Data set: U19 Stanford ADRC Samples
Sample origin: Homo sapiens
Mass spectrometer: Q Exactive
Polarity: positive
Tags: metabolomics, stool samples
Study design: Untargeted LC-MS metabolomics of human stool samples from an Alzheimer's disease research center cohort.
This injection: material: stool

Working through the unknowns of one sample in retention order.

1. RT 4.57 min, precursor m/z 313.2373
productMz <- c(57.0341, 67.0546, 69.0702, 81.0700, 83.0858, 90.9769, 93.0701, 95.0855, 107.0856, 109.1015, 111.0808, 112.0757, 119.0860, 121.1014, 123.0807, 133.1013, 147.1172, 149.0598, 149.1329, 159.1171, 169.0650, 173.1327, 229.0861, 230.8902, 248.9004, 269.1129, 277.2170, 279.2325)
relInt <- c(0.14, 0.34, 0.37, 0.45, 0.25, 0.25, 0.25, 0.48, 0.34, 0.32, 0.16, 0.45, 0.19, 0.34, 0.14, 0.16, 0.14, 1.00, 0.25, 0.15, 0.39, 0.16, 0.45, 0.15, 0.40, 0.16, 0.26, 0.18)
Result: Likely formula C18H32O4 ([M+H]+, ion C18H33O4+).
Fragment ions: 57.0341: C3H5O+; 67.0546: C5H7+; 69.0702: C5H9+; 81.0700: C6H9+; 83.0858: C6H11+; 93.0701: C7H9+; 95.0855: C7H11+; 107.0856: C8H11+; 109.1015: C8H13+; 111.0808: C7H11O+; 119.0860: C9H11+ loss of C9H22O4; 121.1014: C9H13+ loss of C9H20O4; 123.0807: C8H11O+ loss of C10H22O3; 133.1013: C10H13+ loss of C8H20O4; 147.1172: C11H15+ loss of C7H18O4; 149.0598: C9H9O2+ loss of C9H24O2; 149.1329: C11H17+ loss of C7H16O4; 159.1171: C12H15+ loss of C6H18O4; 277.2170: C18H29O2+ loss of 2 H2O

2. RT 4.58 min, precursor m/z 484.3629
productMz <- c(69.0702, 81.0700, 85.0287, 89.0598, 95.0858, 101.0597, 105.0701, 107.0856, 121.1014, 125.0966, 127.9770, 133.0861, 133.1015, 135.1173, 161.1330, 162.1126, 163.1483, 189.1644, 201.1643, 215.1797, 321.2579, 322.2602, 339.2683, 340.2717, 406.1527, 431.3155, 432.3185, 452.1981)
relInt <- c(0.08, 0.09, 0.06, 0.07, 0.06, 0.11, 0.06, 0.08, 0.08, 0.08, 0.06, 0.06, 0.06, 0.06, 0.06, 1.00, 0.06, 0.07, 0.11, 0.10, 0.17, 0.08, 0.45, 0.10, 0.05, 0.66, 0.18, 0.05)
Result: Best ion formula, uncertain: C27H50NO6+.
Fragment ions: 69.0702: C5H9+; 81.0700: C6H9+; 85.0287: C4H5O2+; 95.0858: C7H11+; 101.0597: C5H9O2+; 105.0701: C8H9+; 107.0856: C8H11+; 121.1014: C9H13+; 125.0966: C8H13O+; 133.1015: C10H13+; 135.1173: C10H15+; 161.1330: C12H17+; 162.1126: C7H16NO3+; 163.1483: C12H19+; 189.1644: C14H21+; 201.1643: C15H21+; 215.1797: C16H23+; 321.2579: C24H33+ loss of C3H17NO6; 339.2683: C24H35O+ loss of C3H15NO5; 431.3155: C27H43O4+ loss of 2 H2O + NH3

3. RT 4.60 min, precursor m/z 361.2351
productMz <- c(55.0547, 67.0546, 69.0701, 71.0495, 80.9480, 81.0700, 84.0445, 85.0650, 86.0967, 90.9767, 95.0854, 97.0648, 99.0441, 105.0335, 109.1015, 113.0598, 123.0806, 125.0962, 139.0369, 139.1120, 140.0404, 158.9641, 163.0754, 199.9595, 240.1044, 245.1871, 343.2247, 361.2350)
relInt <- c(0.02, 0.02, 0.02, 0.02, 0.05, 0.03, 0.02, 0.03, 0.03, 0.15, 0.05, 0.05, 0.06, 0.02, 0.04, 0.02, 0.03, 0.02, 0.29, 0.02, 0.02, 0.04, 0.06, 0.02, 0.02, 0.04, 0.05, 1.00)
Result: Best ion formula, uncertain: C20H34NaO4+.
Fragment ions: 55.0547: C4H7+; 67.0546: C5H7+; 69.0701: C5H9+; 71.0495: C4H7O+; 81.0700: C6H9+; 85.0650: C5H9O+; 95.0854: C7H11+; 97.0648: C6H9O+; 99.0441: C5H7O2+; 105.0335: C7H5O+; 109.1015: C8H13+; 113.0598: C6H9O2+; 123.0806: C8H11O+; 125.0962: C8H13O+; 139.0369: C5H8NaO3+; 139.1120: C9H15O+; 163.0754: C10H11O2+ loss of C10H23NaO2; 245.1871: C15H26NaO+ loss of C5H8O3; 343.2247: C20H32NaO3+ loss of H2O; 361.2350: C20H34NaO4+ (precursor)

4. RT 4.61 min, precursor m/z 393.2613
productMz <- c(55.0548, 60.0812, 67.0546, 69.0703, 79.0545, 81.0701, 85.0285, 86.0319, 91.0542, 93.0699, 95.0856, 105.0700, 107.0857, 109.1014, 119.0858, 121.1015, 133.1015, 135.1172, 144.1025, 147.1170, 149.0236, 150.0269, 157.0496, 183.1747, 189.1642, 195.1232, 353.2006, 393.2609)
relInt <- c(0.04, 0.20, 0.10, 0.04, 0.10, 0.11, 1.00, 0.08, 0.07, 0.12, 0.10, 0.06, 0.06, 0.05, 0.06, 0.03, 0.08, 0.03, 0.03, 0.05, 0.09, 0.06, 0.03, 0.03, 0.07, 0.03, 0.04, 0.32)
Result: Likely formula C21H38O5 ([M+Na]+, ion C21H38NaO5+). A better scan would help confirm this.
Fragment ions: 67.0546: C5H7+; 69.0703: C5H9+; 79.0545: C6H7+; 81.0701: C6H9+; 85.0285: C4H5O2+; 91.0542: C7H7+; 93.0699: C7H9+; 95.0856: C7H11+; 105.0700: C8H9+; 107.0857: C8H11+; 109.1014: C8H13+; 119.0858: C9H11+; 133.1015: C10H13+; 147.1170: C11H15+; 189.1642: C14H21+; 393.2609: C21H38NaO5+ (precursor)
Possible structures for C21H38O5 [M+Na]+ (probability): 5% 1,4r-diacetoxy-2r-hydroxy-n-heptadeca-16-ene, C=CCCCCCCCCCCCC(CC(O)COC(C)=O)OC(C)=O; 3% [(2R,4R)-2-acetyloxy-1-hydroxyheptadec-16-en-4-yl] acetate, C=CCCCCCCCCCCCC(CC(CO)OC(C)=O)OC(C)=O; 92% other

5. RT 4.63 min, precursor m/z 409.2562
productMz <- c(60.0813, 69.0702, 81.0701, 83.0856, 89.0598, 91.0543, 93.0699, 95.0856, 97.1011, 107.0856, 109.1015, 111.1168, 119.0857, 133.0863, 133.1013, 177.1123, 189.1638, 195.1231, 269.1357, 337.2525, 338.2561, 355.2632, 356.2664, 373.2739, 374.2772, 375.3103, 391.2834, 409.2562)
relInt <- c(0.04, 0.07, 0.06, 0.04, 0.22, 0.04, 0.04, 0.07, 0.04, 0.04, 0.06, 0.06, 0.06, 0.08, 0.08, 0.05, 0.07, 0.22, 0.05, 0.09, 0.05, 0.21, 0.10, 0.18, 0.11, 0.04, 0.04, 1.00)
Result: Best ion formula, uncertain: C21H38NaO6+. Another ion of the same compound would help confirm this.
Fragment ions: 69.0702: C5H9+; 81.0701: C6H9+; 83.0856: C6H11+; 91.0543: C7H7+; 93.0699: C7H9+; 95.0856: C7H11+; 97.1011: C7H13+; 107.0856: C8H11+; 109.1015: C8H13+; 111.1168: C8H15+; 119.0857: C9H11+; 133.1013: C10H13+; 189.1638: C14H21+; 195.1231: C8H19O5+; 269.1357: C12H22NaO5+ loss of C9H16O; 409.2562: C21H38NaO6+ (precursor)

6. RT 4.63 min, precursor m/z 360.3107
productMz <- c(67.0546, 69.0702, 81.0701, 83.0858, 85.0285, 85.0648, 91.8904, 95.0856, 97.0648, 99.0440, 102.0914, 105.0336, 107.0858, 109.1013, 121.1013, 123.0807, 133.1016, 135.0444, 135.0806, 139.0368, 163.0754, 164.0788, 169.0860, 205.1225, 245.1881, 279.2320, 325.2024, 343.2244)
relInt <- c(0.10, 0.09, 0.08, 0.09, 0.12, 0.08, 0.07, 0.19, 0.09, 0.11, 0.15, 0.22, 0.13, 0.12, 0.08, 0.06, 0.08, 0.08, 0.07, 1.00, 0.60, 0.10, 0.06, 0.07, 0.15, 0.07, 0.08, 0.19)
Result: Best ion formula, uncertain: C20H42NO4+. A better scan would help confirm this.

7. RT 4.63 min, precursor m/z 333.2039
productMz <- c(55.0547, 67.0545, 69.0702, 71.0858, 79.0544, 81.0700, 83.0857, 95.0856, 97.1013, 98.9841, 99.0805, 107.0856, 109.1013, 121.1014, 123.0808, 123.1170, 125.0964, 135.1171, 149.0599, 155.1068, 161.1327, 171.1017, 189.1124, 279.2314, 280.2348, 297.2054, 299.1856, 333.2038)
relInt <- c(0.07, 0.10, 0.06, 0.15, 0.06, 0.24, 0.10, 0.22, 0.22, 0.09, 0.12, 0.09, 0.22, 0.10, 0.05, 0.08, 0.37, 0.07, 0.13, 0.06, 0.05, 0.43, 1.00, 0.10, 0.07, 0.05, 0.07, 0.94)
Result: Best ion formula, uncertain: C18H30NaO4+. A better scan would help confirm this.
Fragment ions: 55.0547: C4H7+; 67.0545: C5H7+; 69.0702: C5H9+; 71.0858: C5H11+; 79.0544: C6H7+; 81.0700: C6H9+; 83.0857: C6H11+; 95.0856: C7H11+; 97.1013: C7H13+; 99.0805: C6H11O+; 107.0856: C8H11+; 109.1013: C8H13+; 121.1014: C9H13+; 123.0808: C8H11O+; 123.1170: C9H15+; 125.0964: C8H13O+; 135.1171: C10H15+ loss of C8H15NaO4; 149.0599: C9H9O2+ loss of C9H21NaO2; 155.1068: C9H15O2+ loss of C9H15NaO2; 161.1327: C12H17+ loss of C6H13NaO4; 171.1017: C9H15O3+ loss of C9H15NaO; 189.1124: C9H17O4+ loss of C9H13Na; 333.2038: C18H30NaO4+ (precursor)

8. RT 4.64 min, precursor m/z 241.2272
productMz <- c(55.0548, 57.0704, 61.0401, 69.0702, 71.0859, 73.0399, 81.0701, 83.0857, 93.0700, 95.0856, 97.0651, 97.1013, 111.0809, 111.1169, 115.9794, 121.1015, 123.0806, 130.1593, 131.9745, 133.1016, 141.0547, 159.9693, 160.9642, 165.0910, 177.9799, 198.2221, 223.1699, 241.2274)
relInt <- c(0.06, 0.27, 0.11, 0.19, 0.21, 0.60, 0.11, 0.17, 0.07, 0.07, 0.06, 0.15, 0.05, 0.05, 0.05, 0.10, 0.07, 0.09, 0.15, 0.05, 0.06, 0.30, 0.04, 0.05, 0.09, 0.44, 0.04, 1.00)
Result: Best ion formula, uncertain: C14H29N2O+.
Fragment ions: 55.0548: C4H7+ loss of C10H22N2O; 57.0704: C4H9+ loss of C10H20N2O; 69.0702: C5H9+ loss of C9H20N2O; 71.0859: C5H11+ loss of C9H18N2O; 73.0399: C2H5N2O+ loss of C12H24; 81.0701: C6H9+ loss of C8H20N2O; 83.0857: C6H11+ loss of C8H18N2O; 93.0700: C7H9+ loss of C7H20N2O; 95.0856: C7H11+ loss of C7H18N2O; 97.0651: C6H9O+ loss of C8H20N2; 97.1013: C7H13+ loss of C7H16N2O; 111.0809: C7H11O+ loss of C7H18N2; 111.1169: C8H15+ loss of C6H14N2O; 121.1015: C9H13+ loss of C5H16N2O; 123.0806: C8H11O+ loss of C6H18N2; 130.1593: C8H20N+ loss of C6H9NO; 198.2221: C13H28N+ loss of HNCO; 241.2274: C14H29N2O+ (precursor)

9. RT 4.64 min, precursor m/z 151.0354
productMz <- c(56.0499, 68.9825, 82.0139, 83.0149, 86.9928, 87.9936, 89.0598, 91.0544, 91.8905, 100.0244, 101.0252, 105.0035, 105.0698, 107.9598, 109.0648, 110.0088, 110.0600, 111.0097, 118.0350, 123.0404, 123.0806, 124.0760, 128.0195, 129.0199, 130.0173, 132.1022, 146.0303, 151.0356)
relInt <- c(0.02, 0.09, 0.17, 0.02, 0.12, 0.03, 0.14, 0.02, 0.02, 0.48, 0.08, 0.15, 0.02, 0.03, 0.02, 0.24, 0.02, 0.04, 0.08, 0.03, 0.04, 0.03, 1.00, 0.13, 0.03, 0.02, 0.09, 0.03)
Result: Likely magnesium adduct ion: MgC5H7N2O2+.

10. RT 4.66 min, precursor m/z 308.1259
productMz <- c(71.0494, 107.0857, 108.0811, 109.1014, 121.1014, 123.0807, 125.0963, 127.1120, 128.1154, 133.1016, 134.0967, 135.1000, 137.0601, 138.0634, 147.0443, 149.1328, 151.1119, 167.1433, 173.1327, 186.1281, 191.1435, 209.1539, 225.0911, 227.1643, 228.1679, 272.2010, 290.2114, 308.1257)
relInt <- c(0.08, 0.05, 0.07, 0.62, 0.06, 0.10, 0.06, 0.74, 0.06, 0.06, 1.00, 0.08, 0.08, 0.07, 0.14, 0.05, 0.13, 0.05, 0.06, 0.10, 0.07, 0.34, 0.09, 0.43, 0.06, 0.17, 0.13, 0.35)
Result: Best ion formula, uncertain: C17H19NNaO3+. A better scan would help confirm this.
Fragment ions: 71.0494: C4H7O+; 107.0857: C8H11+; 108.0811: C7H10N+; 109.1014: C8H13+ loss of C9H6NNaO3; 121.1014: C9H13+ loss of C8H6NNaO3; 123.0807: C8H11O+ loss of C9H8NNaO2; 125.0963: C8H13O+ loss of C9H6NNaO2; 127.1120: C8H15O+ loss of C9H4NNaO2; 133.1016: C10H13+ loss of C7H6NNaO3; 134.0967: C9H12N+ loss of C8H7NaO3; 137.0601: C8H9O2+ loss of C9H10NNaO; 147.0443: C9H7O2+ loss of C8H12NNaO; 149.1328: C11H17+ loss of C6H2NNaO3; 151.1119: C10H15O+ loss of C7H4NNaO2; 173.1327: C13H17+ loss of C4H2NNaO3; 186.1281: C13H16N+ loss of C4H3NaO3; 225.0911: C15H13O2+ loss of C2H6NNaO; 308.1257: C17H19NNaO3+ (precursor)

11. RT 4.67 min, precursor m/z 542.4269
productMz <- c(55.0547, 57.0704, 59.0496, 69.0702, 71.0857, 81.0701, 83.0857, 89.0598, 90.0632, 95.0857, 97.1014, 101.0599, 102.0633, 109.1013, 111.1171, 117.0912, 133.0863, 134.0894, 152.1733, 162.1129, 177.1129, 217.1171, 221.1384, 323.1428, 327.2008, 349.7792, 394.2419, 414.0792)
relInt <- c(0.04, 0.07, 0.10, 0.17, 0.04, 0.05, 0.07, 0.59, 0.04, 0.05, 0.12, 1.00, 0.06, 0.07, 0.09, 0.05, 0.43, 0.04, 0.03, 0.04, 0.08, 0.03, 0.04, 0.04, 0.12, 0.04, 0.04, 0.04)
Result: Likely formula C27H56O9 ([M+NH4]+, ion C27H60NO9+). A better scan would help confirm this.
Fragment ions: 57.0704: C4H9+; 59.0496: C3H7O+; 69.0702: C5H9+; 71.0857: C5H11+; 81.0701: C6H9+; 83.0857: C6H11+; 89.0598: C4H9O2+; 95.0857: C7H11+; 97.1014: C7H13+; 101.0599: C5H9O2+; 109.1013: C8H13+; 111.1171: C8H15+; 117.0912: C6H13O2+; 133.0863: C6H13O3+; 162.1129: C7H16NO3+; 177.1129: C8H17O4+; 327.2008: C14H31O8+
Possible structures for C27H56O9 [M+NH4]+ (probability): 7% CCCCCCCCCCCC(O)COCCOCCOCCOCCOCCOCCOCCO (in silico); 4% CCCCCCCCCCCCOCOCCOCCOCCOCCOCCOCCOCCO; 89% other

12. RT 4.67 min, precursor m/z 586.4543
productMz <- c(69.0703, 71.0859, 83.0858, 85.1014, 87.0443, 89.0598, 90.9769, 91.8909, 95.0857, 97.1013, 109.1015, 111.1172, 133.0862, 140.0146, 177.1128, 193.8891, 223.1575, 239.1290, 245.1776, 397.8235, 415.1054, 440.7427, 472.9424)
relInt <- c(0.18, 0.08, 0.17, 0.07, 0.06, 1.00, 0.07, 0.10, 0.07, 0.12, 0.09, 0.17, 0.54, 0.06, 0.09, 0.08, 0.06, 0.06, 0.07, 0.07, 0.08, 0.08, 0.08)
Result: Tentatively CCCCCCCCCCCOCCOCCOCCOCCOCCOCCOCCOCCOCCO or a related isomer (C29H60O10, [M+NH4]+).
Fragment ions: 69.0703: C5H9+; 71.0859: C5H11+; 83.0858: C6H11+; 85.1014: C6H13+; 87.0443: C4H7O2+; 89.0598: C4H9O2+; 95.0857: C7H11+; 97.1013: C7H13+; 109.1015: C8H13+; 111.1172: C8H15+; 133.0862: C6H13O3+; 177.1128: C8H17O4+; 239.1290: C13H19O4+
Possible structures for C29H60O10 [M+NH4]+ (probability): 11% CCCCCCCCCCCC(O)COCCOCCOCCOCCOCCOCCOCCOCCO (in silico); 5% CCCCCCCCCCCOCCOCCOCCOCCOCCOCCOCCOCCOCCO; 84% other

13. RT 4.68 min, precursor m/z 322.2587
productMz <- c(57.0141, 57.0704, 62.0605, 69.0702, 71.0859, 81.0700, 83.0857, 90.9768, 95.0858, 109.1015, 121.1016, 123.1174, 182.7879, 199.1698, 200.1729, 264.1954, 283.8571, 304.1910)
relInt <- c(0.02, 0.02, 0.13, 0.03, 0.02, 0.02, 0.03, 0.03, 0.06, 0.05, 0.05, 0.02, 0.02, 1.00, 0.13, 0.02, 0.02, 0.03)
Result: Likely formula C16H32O5 ([M+NH4]+, ion C16H36NO5+). Some main peaks are unassigned, so the spectrum may be mixed.

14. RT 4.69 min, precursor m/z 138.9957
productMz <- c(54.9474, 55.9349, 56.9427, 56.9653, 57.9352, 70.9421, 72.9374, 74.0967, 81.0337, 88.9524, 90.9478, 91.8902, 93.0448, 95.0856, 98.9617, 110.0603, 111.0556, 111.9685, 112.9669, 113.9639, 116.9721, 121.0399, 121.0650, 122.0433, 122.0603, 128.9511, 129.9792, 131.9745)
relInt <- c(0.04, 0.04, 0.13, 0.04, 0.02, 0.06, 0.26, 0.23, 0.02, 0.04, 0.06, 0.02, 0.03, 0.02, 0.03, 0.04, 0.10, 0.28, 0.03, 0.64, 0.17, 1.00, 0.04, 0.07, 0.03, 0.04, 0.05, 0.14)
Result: Reads as inorganic or metal-containing ion.

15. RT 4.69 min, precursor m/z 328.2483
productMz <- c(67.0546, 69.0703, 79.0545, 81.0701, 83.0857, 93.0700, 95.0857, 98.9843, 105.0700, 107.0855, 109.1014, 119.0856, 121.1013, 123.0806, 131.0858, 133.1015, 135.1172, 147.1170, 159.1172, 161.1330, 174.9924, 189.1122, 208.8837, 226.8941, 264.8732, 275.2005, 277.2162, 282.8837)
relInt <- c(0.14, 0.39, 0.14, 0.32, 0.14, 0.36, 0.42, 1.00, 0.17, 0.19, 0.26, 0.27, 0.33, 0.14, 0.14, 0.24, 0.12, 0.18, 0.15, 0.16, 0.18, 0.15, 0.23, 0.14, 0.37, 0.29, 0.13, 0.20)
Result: Likely formula C18H30O4 ([M+NH4]+, ion C18H34NO4+).
Fragment ions: 67.0546: C5H7+; 69.0703: C5H9+; 79.0545: C6H7+; 81.0701: C6H9+; 83.0857: C6H11+; 93.0700: C7H9+; 95.0857: C7H11+; 105.0700: C8H9+; 107.0855: C8H11+; 109.1014: C8H13+; 119.0856: C9H11+; 121.1013: C9H13+; 123.0806: C8H11O+; 131.0858: C10H11+ loss of C8H23NO4; 133.1015: C10H13+ loss of C8H21NO4; 135.1172: C10H15+ loss of C8H19NO4; 147.1170: C11H15+ loss of C7H19NO4; 159.1172: C12H15+ loss of C6H19NO4; 161.1330: C12H17+ loss of C6H17NO4; 189.1122: C9H17O4+ loss of C9H17N; 275.2005: C18H27O2+ loss of 2 H2O + NH3
